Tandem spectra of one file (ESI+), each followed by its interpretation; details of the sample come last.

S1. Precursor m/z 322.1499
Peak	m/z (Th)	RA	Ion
1	87.0443	3	C4H7O2+
2	111.0442	6	C6H7O2+
3	113.0234	9	C5H5O3+
4	155.0341	25	C7H7O4+
5	157.0499	3	C7H9O4+
6	173.0448	3	C7H9O5+
7	183.0290	22
8	194.0815	3	C10H12NO3+
9	217.0709	8	C9H13O6+
10	227.0553	38	C10H11O6+ (loss of C3H13NO2)
11	245.0659	22	C10H13O7+ (loss of C3H11NO)
12	263.0767	5	C10H15O8+ (loss of C3H9N)
13	276.1445	3	C12H22NO6+ (loss of CH2O2)
14	322.1500	100	precursor
Call: Best ion formula, uncertain: C13H24NO8+. Confidence 0.75. Retention 34 s.

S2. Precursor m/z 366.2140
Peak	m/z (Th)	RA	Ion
1	84.0446	10	C4H6NO+
2	84.0811	9	C5H10N+
3	86.0966	13	C5H12N+
4	110.0715	100	C5H8N3+
5	129.1025	7	C6H13N2O+
6	130.0867	7	C6H12NO2+
7	147.1133	9	C6H15N2O2+
8	178.1343	8	C10H16N3+
9	223.1557	22	C11H19N4O+
10	229.1551	88	C11H21N2O3+
11	235.1193	28	C11H15N4O2+
12	251.1508	24	C12H19N4O2+
13	348.2024	6	C17H26N5O3+ (loss of H2O)
14	366.2143	17	precursor
Call: [M+H]+ of C17H27N5O4; a weak lead is CCC(C)C(NC(=O)C1CCCN1C(=O)C(N)Cc1cnc[nH]1)C(=O)O or something close to it. Confidence 0.51. Retention 119 s.
Structure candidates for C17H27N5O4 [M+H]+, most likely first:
  0.29 CC(C)CC(NC(=O)C1CCCN1C(=O)C(N)Cc1cnc[nH]1)C(=O)O
  0.21 CCC(C)C(NC(=O)C1CCCN1C(=O)C(N)Cc1cnc[nH]1)C(=O)O
  0.50 other

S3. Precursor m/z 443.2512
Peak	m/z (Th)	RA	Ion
1	100.0759	15	C5H10NO+
2	116.0708	82	C5H10NO2+
3	153.1389	18	C9H17N2+
4	154.1228	13	C9H16NO+
5	181.1338	58	C10H17N2O+
6	199.1444	33	C10H19N2O2+
7	201.1236	19	C9H17N2O3+
8	227.1031	100	C10H15N2O4+
9	229.1186	28	C10H17N2O4+
10	282.1819	24	C14H24N3O3+
11	283.1657	12	C14H23N2O4+
12	328.1871	44	C15H26N3O5+
13	426.2245	10	C20H32N3O7+ (loss of NH3)
14	443.2511	89	precursor
Call: C20H35N4O7+; most likely C20H34N4O7 as [M+H]+. No structure assigned. Class: Carboxylic acids and derivatives. Confidence 0.82. Retention 121 s.

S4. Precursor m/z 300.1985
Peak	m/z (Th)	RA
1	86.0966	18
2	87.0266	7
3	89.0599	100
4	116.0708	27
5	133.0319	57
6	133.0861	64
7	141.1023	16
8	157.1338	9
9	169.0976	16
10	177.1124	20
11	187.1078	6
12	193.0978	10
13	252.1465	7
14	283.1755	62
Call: Low-mass fragments fit 116.0708 C5H10NO2+, 89.0599 C4H9O2+, 86.0966 C5H12N+. Commonly read as 89.0599 (polyethylene glycol unit), 86.0966 (leucine or isoleucine immonium), though other structures fit. Retention 123 s.

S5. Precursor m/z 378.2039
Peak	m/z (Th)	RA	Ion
1	86.0967	12	C5H12N+
2	100.0758	11	C5H10NO+
3	116.0708	59	C5H10NO2+
4	120.0810	18	C8H10N+
5	136.0759	100	C8H10NO+
6	147.0440	13	C9H7O2+
7	215.1394	35	C10H19N2O3+
8	217.1344	9	C13H17N2O+
9	233.1295	14	C13H17N2O2+
10	246.1128	24	C14H16NO3+
11	261.1242	12	C14H17N2O3+
12	263.1394	84	C14H19N2O3+
13	279.1343	55	C14H19N2O4+ (loss of C5H9NO)
14	378.2030	25	precursor
Call: [M+H]+ of C19H27N3O5; a weak lead is Val-Tyr-Pro, CC(C)C(N)C(=O)NC(Cc1ccc(O)cc1)C(=O)N1CCCC1C(=O)O or something close to it. Class: Carboxylic acids and derivatives. Confidence 0.52. Retention 124 s.
Structure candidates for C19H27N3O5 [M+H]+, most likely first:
  0.13 Val-Tyr-Pro, CC(C)C(N)C(=O)NC(Cc1ccc(O)cc1)C(=O)N1CCCC1C(=O)O
  0.11 NCCCCC(=O)NC(Cc1ccc(O)cc1)C(=O)N1CCCC1C(=O)O (in silico)
  0.07 Tyr-Val-Pro, CC(C)C(NC(=O)C(N)Cc1ccc(O)cc1)C(=O)N1CCCC1C(=O)O
  0.69 other

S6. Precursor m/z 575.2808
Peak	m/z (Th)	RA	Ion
1	84.0444	5	C4H6NO+
2	86.0967	18	C5H12N+
3	116.0706	5	C5H10NO2+
4	120.0810	5	C8H10N+
5	200.1382	4
6	201.1231	4	C9H17N2O3+
7	217.1333	5	C13H17N2O+
8	226.1196	4	C10H16N3O3+
9	250.0813	13	C9H10N6O3+•
10	331.1616	5	C13H23N4O6+
11	335.1695	23	C15H27O8+
12	381.1741	4	C12H25N6O8+
13	478.2278	16
14	575.2803	100	precursor
Call: [M+H]+ of C27H38N6O8; a weak lead is NC(=O)CCC(NC(=O)C1CCCN1C(=O)C1CCCN1C(=O)C(N)Cc1ccccc1)C(=O)NC(CO)C(=O)O or something close to it. A better scan would help confirm this. Confidence 0.60. Retention 125 s.
Structure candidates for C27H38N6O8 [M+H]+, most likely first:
  0.60 NC(=O)CCC(NC(=O)C1CCCN1C(=O)C1CCCN1C(=O)C(N)Cc1ccccc1)C(=O)NC(CO)C(=O)O
  0.40 other

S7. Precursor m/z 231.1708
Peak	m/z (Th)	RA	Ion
1	86.0966	19	C5H12N+
2	100.0758	32	C5H10NO+
3	112.0758	4
4	116.0707	2
5	117.0746	2
6	118.0864	5	C5H12NO2+
7	132.1021	12	C6H14NO2+ (loss of C5H9NO)
8	139.1119	2
9	168.1385	23	C10H18NO+ (loss of CH5NO2)
10	185.1005	14
11	213.0954	28
12	213.1600	2
13	214.1440	100	C11H20NO3+ (loss of NH3)
14	231.1706	29	precursor
Call: [M+H]+ of C11H22N2O3; a weak lead is 2-(5-aminopentanoylamino)-4-methylpentanoic acid, CC(C)CC(NC(=O)CCCCN)C(=O)O or something close to it. Class: Carboxylic acids and derivatives. Confidence 0.64. Retention 123 s.
Structure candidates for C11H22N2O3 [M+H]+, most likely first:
  0.64 2-(5-aminopentanoylamino)-4-methylpentanoic acid, CC(C)CC(NC(=O)CCCCN)C(=O)O
  0.36 other

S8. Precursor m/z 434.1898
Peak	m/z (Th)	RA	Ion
1	127.0868	8	C6H11N2O+
2	169.0974	21	C8H13N2O2+
3	183.1129	2	C9H15N2O2+
4	201.0694	13
5	235.0571	3
6	240.1710	3	C12H22N3O2+
7	257.1976	3	C12H25N4O2+
8	272.1426	3	C12H22N3O2S+
9	306.1309	4	C12H24N3O2S2+
10	323.1575	9	C12H27N4O2S2+
11	374.1689	2	C15H28N5O2S2+ (loss of C2H4O2)
12	392.1789	4	C15H30N5O3S2+ (loss of C2H2O)
13	416.1789	7	C17H30N5O3S2+ (loss of H2O)
14	434.1895	100	precursor
Call: C17H32N5O4S2+; most likely C17H31N5O4S2 as [M+H]+. No structure assigned. Class: Carboxylic acids and derivatives. Confidence 0.86. Retention 45 s.

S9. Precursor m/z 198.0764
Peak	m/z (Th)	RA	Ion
1	79.9862	1
2	89.0423	2
3	114.0551	4	C5H8NO2+ from *N1CCCC1C(=O)O
4	116.0708	6	C5H10NO2+ from *N1CCCC1C(=O)O
5	124.0760	14	C7H10NO+ (loss of C2H2O3)
6	126.9554	2
7	152.0710	6	C8H10NO2+ (loss of CH2O2)
8	170.0815	16	C8H12NO3+ (loss of CO)
9	174.9850	3
10	198.0763	100	precursor
Call: Likely Succinyl-L-proline, O=C(O)CCC(=O)N1CCCC1C(=O)O (C9H13NO5, [M+H-H2O]+). Confidence 0.81. Retention 53 s.
Structure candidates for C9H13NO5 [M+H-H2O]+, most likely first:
  0.81 Succinyl-L-proline, O=C(O)CCC(=O)N1CCCC1C(=O)O
  0.19 other

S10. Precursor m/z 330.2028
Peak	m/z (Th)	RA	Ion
1	84.0811	16	C5H10N+
2	86.0967	78	C5H12N+
3	116.0708	73	C5H10NO2+
4	133.0318	10
5	175.1191	10
6	183.1495	14	C10H19N2O+
7	187.1445	26	C9H19N2O2+
8	199.1076	17	C9H15N2O3+
9	211.1444	15	C11H19N2O2+
10	215.1396	45	C10H19N2O3+
11	217.1182	100	C9H17N2O4+
12	229.1551	11	C11H21N2O3+
13	312.1927	14	C15H26N3O4+ (loss of H2O)
14	330.2001	19	precursor
Call: [M+H]+ of C15H27N3O5; a weak lead is Ile-Thr-Pro, CCC(C)C(N)C(=O)NC(C(=O)N1CCCC1C(=O)O)C(C)O or something close to it. Class: Carboxylic acids and derivatives. Confidence 0.52. Retention 121 s.
Structure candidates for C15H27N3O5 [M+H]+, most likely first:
  0.25 Ile-Thr-Pro, CCC(C)C(N)C(=O)NC(C(=O)N1CCCC1C(=O)O)C(C)O
  0.13 Leu-Thr-Pro, CC(C)CC(N)C(=O)NC(C(=O)N1CCCC1C(=O)O)C(C)O
  0.62 other

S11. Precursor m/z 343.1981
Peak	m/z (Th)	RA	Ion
1	84.0446	3
2	100.0757	4
3	101.0711	4
4	112.0506	3
5	130.0500	13	C5H8NO3+
6	147.0766	50	C5H11N2O3+
7	152.1073	2
8	197.1277	6
9	227.1032	12	C10H15N2O4+
10	244.1296	100	C10H18N3O4+ (loss of C5H9NO)
11	255.1656	2
12	309.1449	4
13	326.1718	27	C15H24N3O5+ (loss of NH3)
14	343.1983	48	precursor
Call: [M+H]+ of C15H26N4O5; a weak lead is Val-Pro-Gln, CC(C)C(N)C(=O)N1CCCC1C(=O)NC(CCC(N)=O)C(=O)O or something close to it. Confidence 0.56. Retention 37 s.
Structure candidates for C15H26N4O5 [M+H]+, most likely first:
  0.56 Val-Pro-Gln, CC(C)C(N)C(=O)N1CCCC1C(=O)NC(CCC(N)=O)C(=O)O
  0.44 other

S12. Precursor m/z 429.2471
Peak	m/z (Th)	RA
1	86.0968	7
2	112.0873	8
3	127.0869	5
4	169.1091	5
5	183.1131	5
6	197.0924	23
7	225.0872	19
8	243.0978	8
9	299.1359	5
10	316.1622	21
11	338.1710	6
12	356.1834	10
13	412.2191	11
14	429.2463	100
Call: Low-mass fragments fit 127.0869 C6H11N2O+, 112.0873 C5H10N3+, 86.0968 C5H12N+. Commonly read as 86.0968 (leucine or isoleucine immonium), though other structures fit. Candidate ion formulas, none certain: C21H34N4NaO4+ (94% of fragment height). Retention 119 s.

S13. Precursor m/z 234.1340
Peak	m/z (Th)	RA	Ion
1	85.0650	3
2	87.0443	3
3	88.0395	6	C3H6NO2+
4	103.0756	3
5	104.0707	100	C4H10NO2+
6	116.0344	3
7	124.0759	5	C7H10NO+
8	130.0501	6	C5H8NO3+
9	142.0864	2
10	184.0971	9	C9H14NO3+ (loss of CH6O2)
11	198.1126	5	C10H16NO3+ (loss of 2 H2O)
12	202.1077	11	C9H16NO4+ (loss of CH4O)
13	216.1234	14	C10H18NO4+ (loss of H2O)
14	234.1338	17	precursor
Call: [M+H]+ of C10H19NO5; best candidate, uncertain: Methyl pantothenate, COC(=O)CCNC(=O)C(O)C(C)(C)CO. Class: Carboxylic acids and derivatives. Confidence 0.65. Retention 125 s.
Structure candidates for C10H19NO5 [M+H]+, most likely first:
  0.65 Methyl pantothenate, COC(=O)CCNC(=O)C(O)C(C)(C)CO
  0.35 other

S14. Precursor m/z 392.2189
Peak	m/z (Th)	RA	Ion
1	86.0967	10	C5H12N+
2	96.0808	7	C6H10N+
3	114.0916	15	C6H12NO+
4	116.0708	54	C5H10NO2+
5	120.0808	7	C8H10N+
6	136.0759	72	C8H10NO+
7	147.0444	26	C9H7O2+
8	149.0235	18	C8H5O3+
9	232.1324	9
10	249.1596	28	C14H21N2O2+
11	260.1285	100	C15H18NO3+
12	277.1552	79	C15H21N2O3+
13	279.1341	9	C14H19N2O4+
14	392.2208	29	precursor
Call: [M+H]+ of C20H29N3O5; a weak lead is Leu-Tyr-Pro, CC(C)CC(N)C(=O)NC(Cc1ccc(O)cc1)C(=O)N1CCCC1C(=O)O or something close to it. Class: Carboxylic acids and derivatives. Confidence 0.51. Retention 124 s.
Structure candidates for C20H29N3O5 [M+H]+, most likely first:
  0.08 Leu-Tyr-Pro, CC(C)CC(N)C(=O)NC(Cc1ccc(O)cc1)C(=O)N1CCCC1C(=O)O
  0.05 Ile-Tyr-Pro, CCC(C)C(N)C(=O)NC(Cc1ccc(O)cc1)C(=O)N1CCCC1C(=O)O
  0.04 Tyr-Ile-Pro, CCC(C)C(NC(=O)C(N)Cc1ccc(O)cc1)C(=O)N1CCCC1C(=O)O
  0.04 Tyr-Leu-Pro, CC(C)CC(NC(=O)C(N)Cc1ccc(O)cc1)C(=O)N1CCCC1C(=O)O
  0.03 NCCCCCC(=O)NC(Cc1ccc(O)cc1)C(=O)N1CCCC1C(=O)O (in silico)
  0.76 other

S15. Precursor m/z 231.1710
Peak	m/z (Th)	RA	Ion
1	86.0967	100	C5H12N+
2	118.0863	4	C5H12NO2+
3	132.1022	16	C6H14NO2+ (loss of C5H9NO)
4	185.1650	12	C10H21N2O+ (loss of CH2O2)
5	231.1708	17	precursor
Call: C11H23N2O3+; most likely C11H22N2O3 as [M+H]+. No structure assigned. Class: Carboxylic acids and derivatives. Confidence 0.99. Retention 90 s.
Structure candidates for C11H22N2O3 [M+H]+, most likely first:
  0.30 CCCCNCC(=O)NC(C(=O)O)C(C)C
  0.12 Leucylvaline, CC(C)CC(N)C(=O)NC(C(=O)O)C(C)C
  0.07 H-Ile-Val-OH, CCC(C)C(N)C(=O)NC(C(=O)O)C(C)C
  0.04 Valylleucine, CC(C)CC(NC(=O)C(N)C(C)C)C(=O)O
  0.47 other

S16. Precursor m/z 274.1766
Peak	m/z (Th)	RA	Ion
1	86.0967	63	C5H12N+
2	114.0915	1
3	126.0220	1
4	157.1339	100	C8H17N2O+
5	185.1288	23	C9H17N2O2+ (loss of C3H7NO2)
6	203.1394	3
Call: C12H24N3O4+; most likely C12H23N3O4 as [M+H]+. No structure assigned. Class: Polypeptides. Confidence 0.99. Retention 54 s.
Structure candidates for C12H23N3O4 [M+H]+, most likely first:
  0.13 Ile-Ala-Ala, CCC(C)C(N)C(=O)NC(C)C(=O)NC(C)C(=O)O
  0.07 Leu-Ala-Ala, CC(C)CC(N)C(=O)NC(C)C(=O)NC(C)C(=O)O
  0.05 Ala-Ile-Ala, CCC(C)C(NC(=O)C(C)N)C(=O)NC(C)C(=O)O
  0.03 Ala-Leu-Ala, CC(C)CC(NC(=O)C(C)N)C(=O)NC(C)C(=O)O
  0.72 other

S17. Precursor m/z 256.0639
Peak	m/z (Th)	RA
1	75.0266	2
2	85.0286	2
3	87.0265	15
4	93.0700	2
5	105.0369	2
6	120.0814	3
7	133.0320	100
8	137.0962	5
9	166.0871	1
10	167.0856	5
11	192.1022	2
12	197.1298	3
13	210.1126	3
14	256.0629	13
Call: Candidate ion formulas, none certain: C11H14NO4S+ (77% of fragment height). Top candidate: [M+H]+ of C11H13NO4S. If C11H14NO4S+: fragment formulas: 137.0962 C9H13O+, 133.0320 C5H9O2S+, 87.0265 C4H7S+. Retention 46 s.

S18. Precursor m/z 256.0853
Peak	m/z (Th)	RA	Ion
1	85.0650	4
2	95.0493	6	C6H7O+
3	103.0756	3
4	108.0116	4	C2H6NO2S+
5	126.0221	100	C2H8NO3S+
6	152.0009	1
7	192.0690	3
8	220.0641	17	C8H14NO4S+ (loss of 2 H2O)
9	238.0746	16	C8H16NO5S+ (loss of H2O)
10	256.0852	26	precursor
Call: Likely CC(C)(CO)C(O)C(=O)NCCS(=O)(=O)O (C8H17NO6S, [M+H]+). Confidence 0.74. Retention 38 s.
Structure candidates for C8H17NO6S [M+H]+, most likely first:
  0.74 CC(C)(CO)C(O)C(=O)NCCS(=O)(=O)O
  0.26 other

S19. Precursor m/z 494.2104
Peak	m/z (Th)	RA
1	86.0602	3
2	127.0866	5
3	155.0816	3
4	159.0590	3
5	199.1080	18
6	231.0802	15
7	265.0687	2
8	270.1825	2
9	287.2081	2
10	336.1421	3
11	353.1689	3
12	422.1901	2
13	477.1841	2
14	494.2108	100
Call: Neutral losses: NH3 to 477.1841. Low-mass fragments fit 155.0816 C7H11N2O2+, 127.0866 C6H11N2O+, 86.0602 C4H8NO+. Candidate ion formulas, none certain: C27H32N3O4S+ (92% of fragment height). Retention 42 s.

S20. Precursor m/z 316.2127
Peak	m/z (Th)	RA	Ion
1	81.0700	5	C6H9+
2	84.0811	4
3	86.0966	11	C5H12N+
4	102.0915	100	C5H12NO+
5	115.0392	5	C5H7O3+
6	116.0706	8	C5H10NO2+
7	120.0810	2
8	123.1169	24	C9H15+
9	128.1072	4	C7H14NO+
10	133.0319	2
11	140.1436	2
12	173.1292	4
13	184.1706	2
14	316.2129	72	precursor
Call: C16H30NO5+; most likely C16H29NO5 as [M+H]+. No structure assigned. A better scan would help confirm this. Confidence 0.83. Retention 127 s.
Structure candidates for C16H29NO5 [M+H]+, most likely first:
  0.09 COC(=O)CCC(=O)OCCN1C(C)(C)CC(O)CC1(C)C
  0.03 CC1(C)CC(OC(=O)CCCC(=O)O)CC(C)(C)N1CCO (in silico)
  0.88 other

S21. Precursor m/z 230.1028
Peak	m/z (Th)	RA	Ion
1	86.0965	2
2	87.0443	9	C4H7O2+ from *CCCC(=O)O
3	87.0999	1
4	114.0552	2
5	115.0391	7	C5H7O3+ from *C(=O)CCCC(=O)O
6	116.0708	16	C5H10NO2+ from *N1CCCC1C(=O)O
7	117.0743	2
8	184.0970	56	C9H14NO3+ (loss of CH2O2)
9	200.0710	1
10	212.0920	100	C10H14NO4+ (loss of H2O)
11	230.1017	16	precursor
Call: Likely 1-(4-carboxybutanoyl)pyrrolidine-2-carboxylic acid, O=C(O)CCCC(=O)N1CCCC1C(=O)O (C10H15NO5, [M+H]+). Class: Carboxylic acids and derivatives. Confidence 0.72. Retention 123 s.
Structure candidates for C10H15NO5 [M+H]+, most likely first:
  0.72 1-(4-carboxybutanoyl)pyrrolidine-2-carboxylic acid, O=C(O)CCCC(=O)N1CCCC1C(=O)O
  0.03 1-[(3R)-3-carboxybutanoyl]pyrrolidine-2-carboxylic acid, CC(CC(=O)N1CCCC1C(=O)O)C(=O)O
  0.25 other

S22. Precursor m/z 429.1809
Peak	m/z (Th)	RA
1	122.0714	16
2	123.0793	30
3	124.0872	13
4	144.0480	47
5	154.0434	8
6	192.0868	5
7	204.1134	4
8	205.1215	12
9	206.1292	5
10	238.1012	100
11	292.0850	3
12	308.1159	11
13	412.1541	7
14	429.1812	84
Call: Candidate ion formulas, none certain: C18H29N4O6S+ (100% of fragment height). Top candidate: [M+H]+ of C18H28N4O6S. If C18H29N4O6S+: peaks explained: 412.1541 C18H26N3O6S+, 308.1159 C12H22NO6S+, 238.1012 C11H16N3OS+, 206.1292 C11H16N3O+, 204.1134 C11H14N3O+, 192.0868 C7H14NO5+, 154.0434 C6H8N3S+, 144.0480 C6H10NOS+, 124.0872 C6H10N3+, 122.0714 C6H8N3+. Retention 40 s.

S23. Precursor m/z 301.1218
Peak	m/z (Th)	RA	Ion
1	104.0531	3
2	124.0760	1
3	133.0320	4
4	134.0602	20	C8H8NO+
5	150.0586	14	C5H12NO2S+
6	152.0708	100	C8H10NO2+
7	158.0818	1
8	301.1227	12	precursor
Call: [M+H]+ of C13H20N2O4S; best candidate, uncertain: CSCCC(NCc1c(CO)cnc(C)c1O)C(=O)O. Confidence 0.70. Retention 41 s.
Structure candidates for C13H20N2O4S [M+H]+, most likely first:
  0.70 CSCCC(NCc1c(CO)cnc(C)c1O)C(=O)O
  0.30 other

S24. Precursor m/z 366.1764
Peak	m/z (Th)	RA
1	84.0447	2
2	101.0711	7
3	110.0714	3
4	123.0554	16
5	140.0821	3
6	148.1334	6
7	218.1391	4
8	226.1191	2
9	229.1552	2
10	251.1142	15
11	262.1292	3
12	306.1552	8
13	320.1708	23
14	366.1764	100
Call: Neutral losses: CH2O2 to 320.1708, C2H4O2 to 306.1552. Low-mass fragments fit 148.1334 C7H18NO2+, 140.0821 C6H10N3O+, 123.0554 C6H7N2O+, 110.0714 C5H8N3+, 101.0711 C4H9N2O+, 84.0447 C4H6NO+. Candidate ion formulas, none certain: C16H24N5O5+ (97% of fragment height). Retention 43 s.

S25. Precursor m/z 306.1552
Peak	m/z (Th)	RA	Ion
1	87.0441	2
2	111.0442	56	C6H7O2+
3	113.0236	2
4	139.0027	2
5	155.0342	4	C7H7O4+
6	157.0142	2
7	157.0500	5	C7H9O4+
8	183.0291	9
9	185.0450	2
10	185.0811	41	C9H13O4+
11	201.0765	1
12	229.0711	72	C10H13O6+ (loss of C3H11NO)
13	247.0815	7	C10H15O7+ (loss of C3H9N)
14	306.1551	100	precursor
Call: Best ion formula, uncertain: C13H24NO7+. Confidence 0.81. Retention 47 s.

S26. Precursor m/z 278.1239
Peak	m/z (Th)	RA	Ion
1	104.1070	2	C5H14NO+
2	113.0235	8	C5H5O3+
3	129.0184	5	C5H5O4+
4	130.0498	2	C5H8NO3+
5	155.0340	20
6	157.0499	1	C7H9O4+
7	168.1019	1	C9H14NO2+
8	173.0447	29	C7H9O5+
9	201.0399	3	C8H9O6+ (loss of C3H11NO)
10	214.1082	2	C10H16NO4+ (loss of CH2O2 + H2O)
11	218.1026	1	C9H16NO5+ (loss of C2H4O2)
12	219.0502	17	C8H11O7+ (loss of C3H9N)
13	232.1185	4	C10H18NO5+ (loss of CH2O2)
14	278.1237	100	precursor
Call: [M]+ of C11H20NO7; best candidate, uncertain: C[N+](C)(C)CCOC(=O)CC(O)(CC(=O)O)C(=O)O. Confidence 0.59. Retention 31 s.
Structure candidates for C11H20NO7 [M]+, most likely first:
  0.59 C[N+](C)(C)CCOC(=O)CC(O)(CC(=O)O)C(=O)O
  0.12 C[N+](C)(C)CCOC(=O)C(O)(CC(=O)O)CC(=O)O
  0.06 C[N+](C)(C)CCOC(=O)CC(C(=O)O)C(O)C(=O)O
  0.23 other

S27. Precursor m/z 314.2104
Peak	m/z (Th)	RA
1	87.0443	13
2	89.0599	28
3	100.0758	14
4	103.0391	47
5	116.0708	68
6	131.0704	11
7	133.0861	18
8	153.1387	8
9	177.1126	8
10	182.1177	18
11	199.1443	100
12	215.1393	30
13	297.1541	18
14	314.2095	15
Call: Low-mass fragments fit 153.1387 C9H17N2+, 116.0708 C5H10NO2+, 103.0391 C4H7O3+, 100.0758 C5H10NO+, 89.0599 C4H9O2+, 87.0443 C4H7O2+. Commonly read as 89.0599 (polyethylene glycol unit), though other structures fit. Retention 124 s.

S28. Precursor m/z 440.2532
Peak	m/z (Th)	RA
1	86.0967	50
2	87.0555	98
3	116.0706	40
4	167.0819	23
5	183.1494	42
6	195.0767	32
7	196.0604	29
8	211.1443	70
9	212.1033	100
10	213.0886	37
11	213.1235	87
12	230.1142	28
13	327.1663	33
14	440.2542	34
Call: Low-mass fragments fit 167.0819 C8H11N2O2+, 116.0706 C5H10NO2+, 87.0555 C3H7N2O+, 86.0967 C5H12N+. Commonly read as 86.0967 (leucine or isoleucine immonium), though other structures fit. Retention 120 s.

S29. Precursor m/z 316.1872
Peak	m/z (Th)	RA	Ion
1	100.0759	6	C5H10NO+
2	116.0707	3
3	130.0503	1
4	152.1072	3
5	197.1285	4	C10H17N2O2+
6	199.1080	5	C9H15N2O3+
7	217.1187	100	C9H17N2O4+ (loss of C5H9NO)
8	226.0682	2
9	237.1607	1
10	244.0792	2
11	252.1008	2
12	255.1346	3
13	299.1606	43	C14H23N2O5+ (loss of NH3)
14	316.1872	38	precursor
Call: [M+H]+ of C14H25N3O5; a weak lead is Val-Pro-Thr, CC(C)C(N)C(=O)N1CCCC1C(=O)NC(C(=O)O)C(C)O or something close to it. Class: Carboxylic acids and derivatives. Confidence 0.50. Retention 39 s.

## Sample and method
Organism or sample type: Mus musculus
Instrument: Q Exactive
Study design: Fecal metabolomics of mice in four groups combining bile salt hydrolase status (BSH+ or BSH-) with air or intermittent hypoxia exposure. The study asks how hypoxia and bile salt hydrolase activity change the fecal bile acid and metabolite profile.
Sample metadata: material: feces
Data set: IHCair BSH mouse fecal QE
